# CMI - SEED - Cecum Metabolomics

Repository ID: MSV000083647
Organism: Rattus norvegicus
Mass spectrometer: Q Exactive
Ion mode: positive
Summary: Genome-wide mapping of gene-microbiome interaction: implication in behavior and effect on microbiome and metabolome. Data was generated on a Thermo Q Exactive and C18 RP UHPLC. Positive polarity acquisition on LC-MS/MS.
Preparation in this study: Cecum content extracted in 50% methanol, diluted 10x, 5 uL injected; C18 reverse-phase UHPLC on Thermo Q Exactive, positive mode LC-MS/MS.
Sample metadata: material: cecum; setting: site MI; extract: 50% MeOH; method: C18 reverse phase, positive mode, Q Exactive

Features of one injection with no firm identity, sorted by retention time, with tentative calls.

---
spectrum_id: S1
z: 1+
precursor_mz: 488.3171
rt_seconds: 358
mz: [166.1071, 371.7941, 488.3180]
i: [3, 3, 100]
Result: The ion is C27H47NNaO3S+. Another ion of the same compound would help confirm this.

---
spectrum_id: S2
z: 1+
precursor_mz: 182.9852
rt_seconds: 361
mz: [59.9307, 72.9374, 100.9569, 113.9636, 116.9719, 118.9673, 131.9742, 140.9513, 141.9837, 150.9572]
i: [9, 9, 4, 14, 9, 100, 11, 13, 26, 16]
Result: Reads as inorganic or metal-containing ion. Confidence 0.80.

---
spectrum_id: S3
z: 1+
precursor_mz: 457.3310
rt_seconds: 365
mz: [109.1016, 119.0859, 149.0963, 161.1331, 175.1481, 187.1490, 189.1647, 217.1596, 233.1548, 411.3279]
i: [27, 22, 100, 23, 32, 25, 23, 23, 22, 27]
annotation: ["C8H13+", "C9H11+", "C10H13O+", "C12H17+", "C13H19+", "C14H19+", "C14H21+", "C15H21O+", null, null]
Result: C29H45O4+; most likely C29H44O4 as [M+H]+. No structure assigned. Confidence 0.86.
Chance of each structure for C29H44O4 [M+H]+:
- 30-Norhederagenin, C=C1CCC2(C(=O)O)CCC3(C)C(=CCC4C5(C)CCC(O)C(C)(CO)C5CCC43C)C2C1 (0.11)
- CC(C)=CCCC1=C2C(CC3(C)C2CC(O)C2C4(C)CCC(O)C(C)C4CCC23C)OC1=O (0.04)
- other (0.85)

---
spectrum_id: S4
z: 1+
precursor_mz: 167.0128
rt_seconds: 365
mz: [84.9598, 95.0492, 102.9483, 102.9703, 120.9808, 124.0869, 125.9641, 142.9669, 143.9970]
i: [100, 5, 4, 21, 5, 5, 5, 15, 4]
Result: Reads as inorganic or metal-containing ion. Confidence 0.80.

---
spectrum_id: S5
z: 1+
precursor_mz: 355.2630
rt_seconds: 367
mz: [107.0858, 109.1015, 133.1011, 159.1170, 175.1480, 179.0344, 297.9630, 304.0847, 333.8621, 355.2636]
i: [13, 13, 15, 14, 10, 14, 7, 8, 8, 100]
annotation: ["C8H11+", "C8H13+", "C10H13+", "C12H15+", "C13H19+", null, null, null, null, "C24H35O2+ precursor"]
Result: Ion formula probably C24H35O2+. Confidence 0.83.
Chance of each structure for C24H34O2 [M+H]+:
- C=C1C(C)C23CC1(C)C(C)C(C)C2C12C=CC(C)C(C)(C(=O)O1)C2C3C (0.11)
- CCCc1ccc(C2CCC(C=CC3CCC(C4CO4)CO3)CC2)cc1 (0.05)
- CC(C)=CCCC(C)=CCCC(C)=CCC1=CCC(c2ccoc2)OC1 (0.04)
- 5beta-Chola-3,8(14),11-trien-24-oic Acid, CC(CCC(=O)O)C1CCC2=C3CCC4C=CCCC4(C)C3C=CC21C (0.04)
- other (0.76)

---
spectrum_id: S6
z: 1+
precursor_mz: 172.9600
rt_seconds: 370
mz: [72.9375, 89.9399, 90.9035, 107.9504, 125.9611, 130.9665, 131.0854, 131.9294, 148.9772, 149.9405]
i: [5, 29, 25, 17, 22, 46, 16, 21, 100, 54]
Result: Reads as inorganic or metal-containing ion. Confidence 0.80.

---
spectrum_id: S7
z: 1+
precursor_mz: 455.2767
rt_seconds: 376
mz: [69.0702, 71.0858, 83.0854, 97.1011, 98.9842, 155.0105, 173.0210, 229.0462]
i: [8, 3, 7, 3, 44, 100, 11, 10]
annotation: ["C5H9+", null, "C6H11+", null, "H4O4P+", "C3H8O5P+", "C3H10O6P+", null]
Result: A weak lead: LPG O-15:1, C21H43O8P, [M+H]+. Confidence 0.51.

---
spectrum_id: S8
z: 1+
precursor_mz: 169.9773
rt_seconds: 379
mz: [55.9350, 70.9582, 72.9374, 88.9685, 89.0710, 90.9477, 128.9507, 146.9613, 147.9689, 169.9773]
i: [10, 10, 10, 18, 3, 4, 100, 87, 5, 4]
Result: Reads as inorganic or metal-containing ion. Confidence 0.80.
